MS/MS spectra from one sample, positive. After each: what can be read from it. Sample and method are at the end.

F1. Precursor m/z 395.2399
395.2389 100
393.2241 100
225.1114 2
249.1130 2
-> Formula: undetermined. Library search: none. tR 4.9 min.

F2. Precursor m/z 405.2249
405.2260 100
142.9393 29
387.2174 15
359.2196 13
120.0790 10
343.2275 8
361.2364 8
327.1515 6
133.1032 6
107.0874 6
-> Mass differences fit CO2 to 361.2364, CH2O2 to 359.2196. Formula: undetermined. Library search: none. tR 4.9 min.

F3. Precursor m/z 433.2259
145.1010 100 C11H13+
147.1166 79 C11H15+
131.0856 79 C10H11+
121.1014 73 C9H13+
159.1172 72 C12H15+
142.9390 70
133.1017 68 C10H13+
119.0861 67 C9H11+
173.1320 57 C13H17+
107.0866 53 C8H11+
-> Likely formula C21H36O7S ([M+H]+, ion C21H37O7S+). Another ion of the same compound would help confirm this. (p = 0.85). tR 5.4 min.

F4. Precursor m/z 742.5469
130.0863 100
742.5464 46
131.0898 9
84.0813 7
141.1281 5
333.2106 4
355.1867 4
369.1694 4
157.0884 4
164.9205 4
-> Candidate ion formulas, none certain: C41H76NO10+, score 0.65. The first would be C41H75NO10 as [M+H]+. If C41H76NO10+: assigned ions: 141.1281 C9H17O+, 130.0863 C6H12NO2+, 84.0813 C5H10N+. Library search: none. tR 5.7 min.

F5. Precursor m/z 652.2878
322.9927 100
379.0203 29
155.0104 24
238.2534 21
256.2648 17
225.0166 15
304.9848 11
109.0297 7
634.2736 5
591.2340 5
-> Candidate ion formulas, none certain: C30H48NNaO11P+, score 0.11. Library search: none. tR 6.0 min.

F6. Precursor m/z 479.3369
163.0391 100 C9H7O3+
221.0807 59 C12H13O4+
135.0435 32 C8H7O2+
191.1068 30 C12H15O2+
181.0489 27
184.0731 25 C9H12O4+•
95.0869 21
137.1322 21 C10H17+
109.1019 19 C8H13+
177.0912 18 C11H13O2+
-> Best ion formula, uncertain: C28H47O6+. (p = 0.57). tR 6.3 min.

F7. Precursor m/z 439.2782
439.2776 100 precursor
352.2486 42 C20H34NO4+ (loss of CH6NNaO2)
401.3393 35
128.0321 16 C3H7NNaO3+
402.3418 11
201.1636 10 C15H21+
437.1942 10
135.1166 10 C10H15+
353.2521 10
257.2260 10 C19H29+ (loss of C2H11N2NaO6)
-> Likely formula C21H40N2O6 ([M+Na]+, ion C21H40N2NaO6+). This scan alone may not settle the call. (p = 0.86). tR 6.4 min.

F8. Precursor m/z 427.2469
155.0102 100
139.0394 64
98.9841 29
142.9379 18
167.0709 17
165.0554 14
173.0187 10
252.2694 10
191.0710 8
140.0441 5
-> Fragments with one fitting formula: 167.0709 C9H11O3+, 139.0394 C7H7O3+. Formula: undetermined. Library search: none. tR 6.5 min.

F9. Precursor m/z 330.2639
135.1170 100 C10H15+ (loss of C8H21NO4)
121.1014 81 C9H13+
83.0867 63
76.0410 57
97.1014 56 C7H13+
95.0868 47
107.0867 43 C8H11+
93.0715 40
219.2096 37
97.0659 31 C6H9O+
-> Best ion formula, uncertain: C18H36NO4+. This spectrum alone may not be enough to confirm it. (p = 0.55). tR 6.9 min.

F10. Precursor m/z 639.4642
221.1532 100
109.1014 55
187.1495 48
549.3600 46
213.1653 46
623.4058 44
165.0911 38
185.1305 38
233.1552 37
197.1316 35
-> Fragments with one fitting formula: 109.1014 C8H13+. Formula: undetermined. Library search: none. tR 7.1 min.

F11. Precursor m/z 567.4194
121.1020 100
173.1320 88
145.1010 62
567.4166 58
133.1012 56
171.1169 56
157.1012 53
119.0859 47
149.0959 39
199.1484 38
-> Fragments with one fitting formula: 171.1169 C13H15+, 157.1012 C12H13+, 145.1010 C11H13+, 133.1012 C10H13+, 121.1020 C9H13+, 119.0859 C9H11+. Formula: undetermined. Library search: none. tR 7.3 min.

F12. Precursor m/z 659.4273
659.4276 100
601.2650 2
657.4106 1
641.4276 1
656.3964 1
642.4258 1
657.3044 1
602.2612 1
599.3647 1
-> Best ion formula, uncertain: C40H60NaO6+. tR 7.3 min.

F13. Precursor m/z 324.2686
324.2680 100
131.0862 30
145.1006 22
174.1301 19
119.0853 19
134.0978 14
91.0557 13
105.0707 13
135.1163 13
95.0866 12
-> Fragments with one fitting formula: 131.0862 C10H11+, 119.0853 C9H11+. Formula: undetermined. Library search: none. tR 8.2 min.

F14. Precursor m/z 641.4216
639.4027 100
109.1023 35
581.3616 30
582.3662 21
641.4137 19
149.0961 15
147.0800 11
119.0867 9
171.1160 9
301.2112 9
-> Composition C42H57O5+; not identified further. tR 8.4 min.

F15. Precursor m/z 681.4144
681.4135 100 precursor
527.3149 15
603.3823 15
621.3918 12 C40H54NaO4+ (loss of C2H4O2)
604.3842 6
663.4051 6 C42H56NaO5+ (loss of H2O)
528.3195 6
449.2813 5 C31H38NaO+
589.3483 4
622.3923 4
-> Likely Fucoxanthin, CC(=O)OC1CC(C)(C)C(=C=CC(C)=CC=CC(C)=CC=CC=C(C)C=CC=C(C)C(=O)CC23OC2(C)CC(O)CC3(C)C)C(C)(O)C1 (C42H58O6, [M+Na]+). Class: Prenol lipids. (p = 0.80). tR 8.4 min.
Structure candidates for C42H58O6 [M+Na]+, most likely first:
Fucoxanthin, CC(=O)OC1CC(C)(C)C(=C=CC(C)=CC=CC(C)=CC=CC=C(C)C=CC=C(C)C(=O)CC23OC2(C)CC(O)CC3(C)C)C(C)(O)C1 (80%)
CC(=O)OC1CC(C)(C)C2(C=CC(C)=CC=CC(C)=CC=CC=C(C)C=CC=C(C)C(=O)CC34OC3(C)CC(O)CC4(C)C)OC2(C)C1 (3%)
none of these (17%)

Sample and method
Species: Kyphosus hawaiiensis
Mass spectrometer: maXis
Preparation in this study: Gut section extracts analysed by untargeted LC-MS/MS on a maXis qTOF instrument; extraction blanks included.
Setting: wild-caught
Treatment: wild diet
Material: hindgut
Data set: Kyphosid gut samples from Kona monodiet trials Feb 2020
